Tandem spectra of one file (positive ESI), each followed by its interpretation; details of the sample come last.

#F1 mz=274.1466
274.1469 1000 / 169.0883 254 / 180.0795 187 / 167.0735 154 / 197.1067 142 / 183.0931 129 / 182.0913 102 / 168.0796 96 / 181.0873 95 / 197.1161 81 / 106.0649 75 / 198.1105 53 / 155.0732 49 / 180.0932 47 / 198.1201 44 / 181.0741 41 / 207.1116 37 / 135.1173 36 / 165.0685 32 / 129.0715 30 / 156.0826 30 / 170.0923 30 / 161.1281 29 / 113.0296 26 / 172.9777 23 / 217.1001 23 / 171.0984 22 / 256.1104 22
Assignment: Low-mass fragments fit 135.1173 C10H15+. Formula: undetermined. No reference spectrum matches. Retention 12.8 min.

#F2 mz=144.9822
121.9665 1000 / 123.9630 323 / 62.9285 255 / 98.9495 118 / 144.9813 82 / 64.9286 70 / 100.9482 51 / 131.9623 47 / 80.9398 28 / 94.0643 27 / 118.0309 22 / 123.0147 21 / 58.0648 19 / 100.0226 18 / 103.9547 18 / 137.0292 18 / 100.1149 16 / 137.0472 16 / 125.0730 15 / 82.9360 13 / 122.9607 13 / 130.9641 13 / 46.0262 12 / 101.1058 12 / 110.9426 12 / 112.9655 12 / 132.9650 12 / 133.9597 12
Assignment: Likely inorganic or metal-containing ion. Estimated probability 0.80. Retention 12.8 min.

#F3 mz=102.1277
102.1280 1000 <C6H16N+ precursor> / 58.0650 595 <C3H8N+> / 59.0597 232 / 74.0961 224 <C4H12N+> / 72.0808 62 <C4H10N+> / 46.0643 54 <C2H8N+> / 56.0491 19 / 60.0642 18 / 75.0990 16 / 60.0431 11 / 100.0774 11 / 73.0946 9 / 95.0180 9 / 59.0820 7 / 62.9319 7 / 75.0916 7
Assignment: [M+H]+ of C6H15N, probably Triethylamine, CCN(CC)CC. Likely class: Organonitrogen compounds. Estimated probability 0.82. Retention 12.7 min.
Candidates for C6H15N [M+H]+, with the chance of each: Triethylamine, CCN(CC)CC: 82%; not listed: 18%

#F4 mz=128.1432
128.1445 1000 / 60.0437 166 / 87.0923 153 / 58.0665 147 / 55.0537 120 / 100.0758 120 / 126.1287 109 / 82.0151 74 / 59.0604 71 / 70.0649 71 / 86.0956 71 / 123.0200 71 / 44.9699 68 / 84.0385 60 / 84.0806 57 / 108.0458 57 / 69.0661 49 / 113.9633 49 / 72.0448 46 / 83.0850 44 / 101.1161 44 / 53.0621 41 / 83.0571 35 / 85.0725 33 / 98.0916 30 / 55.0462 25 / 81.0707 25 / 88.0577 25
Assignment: C8H18N+; most likely C8H17N as [M+H]+. No structure assigned. Retention 12.9 min.

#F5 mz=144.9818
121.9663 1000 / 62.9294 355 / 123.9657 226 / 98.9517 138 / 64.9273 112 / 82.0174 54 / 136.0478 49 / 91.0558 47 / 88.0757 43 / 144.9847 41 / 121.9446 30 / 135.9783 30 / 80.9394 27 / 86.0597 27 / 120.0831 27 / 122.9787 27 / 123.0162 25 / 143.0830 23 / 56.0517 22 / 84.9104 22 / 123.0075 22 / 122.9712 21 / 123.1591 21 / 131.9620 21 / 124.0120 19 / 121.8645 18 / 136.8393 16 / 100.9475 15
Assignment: Likely inorganic or metal-containing ion. Estimated probability 0.80. Retention 12.8 min.

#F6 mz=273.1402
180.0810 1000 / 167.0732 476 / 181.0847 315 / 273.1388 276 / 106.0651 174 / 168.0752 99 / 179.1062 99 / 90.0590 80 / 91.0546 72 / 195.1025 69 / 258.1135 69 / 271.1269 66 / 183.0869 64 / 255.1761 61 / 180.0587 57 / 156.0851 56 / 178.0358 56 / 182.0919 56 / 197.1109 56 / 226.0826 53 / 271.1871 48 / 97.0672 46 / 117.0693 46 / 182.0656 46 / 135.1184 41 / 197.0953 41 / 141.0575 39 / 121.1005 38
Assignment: Low-mass fragments fit 106.0651 C7H8N+, 91.0546 C7H7+. Formula: undetermined. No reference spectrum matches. Retention 12.7 min.

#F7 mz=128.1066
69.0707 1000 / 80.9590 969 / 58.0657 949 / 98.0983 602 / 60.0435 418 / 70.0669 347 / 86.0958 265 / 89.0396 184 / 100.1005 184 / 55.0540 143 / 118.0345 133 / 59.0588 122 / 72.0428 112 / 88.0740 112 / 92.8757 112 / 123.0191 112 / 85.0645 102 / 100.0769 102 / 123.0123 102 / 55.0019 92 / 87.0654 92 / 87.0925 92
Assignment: The ion is C7H14NO+. Retention 12.7 min.

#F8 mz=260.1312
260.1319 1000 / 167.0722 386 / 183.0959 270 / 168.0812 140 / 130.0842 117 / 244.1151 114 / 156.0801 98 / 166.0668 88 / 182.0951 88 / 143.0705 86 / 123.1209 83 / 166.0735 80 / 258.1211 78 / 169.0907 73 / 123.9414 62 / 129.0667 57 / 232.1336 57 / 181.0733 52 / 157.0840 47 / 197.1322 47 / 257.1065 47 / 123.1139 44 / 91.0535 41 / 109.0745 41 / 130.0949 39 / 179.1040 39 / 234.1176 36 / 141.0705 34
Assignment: Low-mass fragments fit 143.0705 C7H11O3+. Formula: undetermined. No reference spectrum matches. Retention 12.8 min.

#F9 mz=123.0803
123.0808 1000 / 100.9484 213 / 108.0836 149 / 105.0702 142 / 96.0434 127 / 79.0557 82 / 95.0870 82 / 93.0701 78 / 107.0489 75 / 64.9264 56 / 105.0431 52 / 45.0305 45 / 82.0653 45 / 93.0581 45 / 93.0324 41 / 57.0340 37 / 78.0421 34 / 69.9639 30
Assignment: Best ion formula, uncertain: C8H11O+. Retention 12.7 min.

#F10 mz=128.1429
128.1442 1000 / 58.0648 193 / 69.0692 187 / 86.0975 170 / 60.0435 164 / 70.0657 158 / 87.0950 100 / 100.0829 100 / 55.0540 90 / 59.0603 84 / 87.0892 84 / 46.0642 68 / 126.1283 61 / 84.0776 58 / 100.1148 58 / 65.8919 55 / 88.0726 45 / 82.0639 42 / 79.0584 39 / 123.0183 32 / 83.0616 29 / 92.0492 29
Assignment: C8H18N+; most likely C8H17N as [M+H]+. No structure assigned. Retention 12.9 min.

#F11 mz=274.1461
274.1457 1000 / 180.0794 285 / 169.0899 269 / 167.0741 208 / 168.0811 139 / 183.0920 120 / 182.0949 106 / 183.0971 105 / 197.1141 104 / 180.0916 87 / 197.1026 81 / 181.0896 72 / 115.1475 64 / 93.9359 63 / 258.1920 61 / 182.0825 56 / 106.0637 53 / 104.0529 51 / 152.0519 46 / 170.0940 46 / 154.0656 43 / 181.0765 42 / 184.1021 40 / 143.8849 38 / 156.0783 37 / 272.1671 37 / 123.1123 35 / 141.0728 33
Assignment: Low-mass fragments fit 154.0656 C11H8N+, 115.1475 C8H19+. Formula: undetermined. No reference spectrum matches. Retention 12.8 min.

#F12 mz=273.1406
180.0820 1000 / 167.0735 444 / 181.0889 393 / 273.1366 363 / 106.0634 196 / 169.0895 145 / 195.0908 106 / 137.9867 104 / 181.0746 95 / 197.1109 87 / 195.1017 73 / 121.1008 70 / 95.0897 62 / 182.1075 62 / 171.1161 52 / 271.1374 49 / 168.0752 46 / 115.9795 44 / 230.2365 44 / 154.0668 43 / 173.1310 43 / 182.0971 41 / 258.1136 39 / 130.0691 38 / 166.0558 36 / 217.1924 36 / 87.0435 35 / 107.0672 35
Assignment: Low-mass fragments fit 171.1161 C13H15+, 121.1008 C9H13+. Formula: undetermined. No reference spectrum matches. Retention 12.6 min.

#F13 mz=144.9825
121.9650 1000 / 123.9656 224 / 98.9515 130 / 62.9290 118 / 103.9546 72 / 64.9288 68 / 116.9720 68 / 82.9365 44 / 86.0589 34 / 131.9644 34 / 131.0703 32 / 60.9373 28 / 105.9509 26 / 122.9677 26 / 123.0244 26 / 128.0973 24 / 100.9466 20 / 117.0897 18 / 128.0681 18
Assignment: Likely inorganic or metal-containing ion. Estimated probability 0.80. Retention 12.6 min.

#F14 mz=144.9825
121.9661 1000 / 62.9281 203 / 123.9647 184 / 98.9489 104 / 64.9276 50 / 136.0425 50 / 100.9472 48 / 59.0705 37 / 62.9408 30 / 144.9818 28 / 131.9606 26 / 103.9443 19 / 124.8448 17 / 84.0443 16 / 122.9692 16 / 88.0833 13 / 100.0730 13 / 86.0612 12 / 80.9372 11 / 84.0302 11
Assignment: Likely inorganic or metal-containing ion. Estimated probability 0.80. Retention 12.8 min.

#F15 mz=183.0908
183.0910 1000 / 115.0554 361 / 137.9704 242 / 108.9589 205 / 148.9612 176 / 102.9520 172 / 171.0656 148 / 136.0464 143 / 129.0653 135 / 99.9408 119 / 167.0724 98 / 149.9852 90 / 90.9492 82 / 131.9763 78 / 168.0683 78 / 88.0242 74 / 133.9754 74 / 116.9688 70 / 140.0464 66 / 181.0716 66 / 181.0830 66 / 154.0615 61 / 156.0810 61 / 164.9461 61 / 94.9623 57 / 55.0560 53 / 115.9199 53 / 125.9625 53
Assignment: Losses from the precursor: HCN to 156.0810. Low-mass fragments fit 156.0810 C11H10N+. Formula: undetermined. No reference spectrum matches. Retention 12.7 min.

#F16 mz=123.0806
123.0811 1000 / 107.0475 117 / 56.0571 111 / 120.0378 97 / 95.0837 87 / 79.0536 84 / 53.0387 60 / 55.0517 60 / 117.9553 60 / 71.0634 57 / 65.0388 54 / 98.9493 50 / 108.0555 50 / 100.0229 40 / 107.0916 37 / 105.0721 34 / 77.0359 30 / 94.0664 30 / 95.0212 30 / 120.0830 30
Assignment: Best ion formula, uncertain: C8H11O+. Retention 12.7 min.

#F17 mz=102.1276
102.1276 1000 <C6H16N+ precursor> / 58.0648 419 <C3H8N+> / 59.0603 258 / 74.0963 215 <C4H12N+> / 46.0656 76 <C2H8N+> / 72.0809 44 <C4H10N+> / 95.0221 21 / 60.0449 12 / 96.9294 12 / 60.0674 10 / 80.0340 8 / 100.1003 8 / 72.0288 6 / 96.0188 5 / 53.0116 5 / 75.0991 5 / 100.0240 5
Assignment: [M+H]+ of C6H15N, probably Triethylamine, CCN(CC)CC. Likely class: Organonitrogen compounds. Estimated probability 0.82. Retention 12.7 min.
Candidates for C6H15N [M+H]+, with the chance of each: Triethylamine, CCN(CC)CC: 82%; not listed: 18%

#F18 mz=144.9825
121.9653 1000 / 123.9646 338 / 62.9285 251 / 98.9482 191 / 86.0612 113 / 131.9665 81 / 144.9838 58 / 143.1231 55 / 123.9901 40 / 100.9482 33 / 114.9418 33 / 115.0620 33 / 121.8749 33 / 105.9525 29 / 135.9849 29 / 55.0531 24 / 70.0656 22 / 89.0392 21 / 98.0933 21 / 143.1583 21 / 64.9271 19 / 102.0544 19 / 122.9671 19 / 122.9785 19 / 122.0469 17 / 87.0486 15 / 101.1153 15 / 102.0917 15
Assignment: Likely inorganic or metal-containing ion. Estimated probability 0.80. Retention 12.6 min.

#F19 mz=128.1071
128.1061 1000 <C7H14NO+ precursor> / 58.0641 972 <C3H8N+> / 55.0537 848 <C4H7+> / 60.0440 343 <C2H6NO+> / 85.0744 305 / 59.0623 210 / 60.0367 190 / 81.0582 190 / 85.0807 181 / 53.0025 172 <C3HO+> / 77.0361 172 / 46.0642 143 <C2H8N+> / 84.9457 143 / 118.0370 143 / 87.0917 114 / 69.0706 105 <C5H9+> / 80.0483 105 / 82.0525 105 / 99.9176 105 / 100.0770 105 / 70.0644 95 <C4H8N+> / 112.0964 95 / 119.0367 95 / 72.0460 86 / 84.0812 86 <C5H10N+> / 86.0941 86 / 94.0671 86
Assignment: The ion is C7H14NO+. A better scan would help confirm this. Estimated probability 0.98. Retention 12.7 min.

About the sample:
Organism or sample type: Dictyotales
Mass spectrometer: UHPLC-ESI-MS qTof
Preparation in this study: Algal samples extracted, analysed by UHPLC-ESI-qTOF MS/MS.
Project: Dictyotales metabolomes and phylogeny project
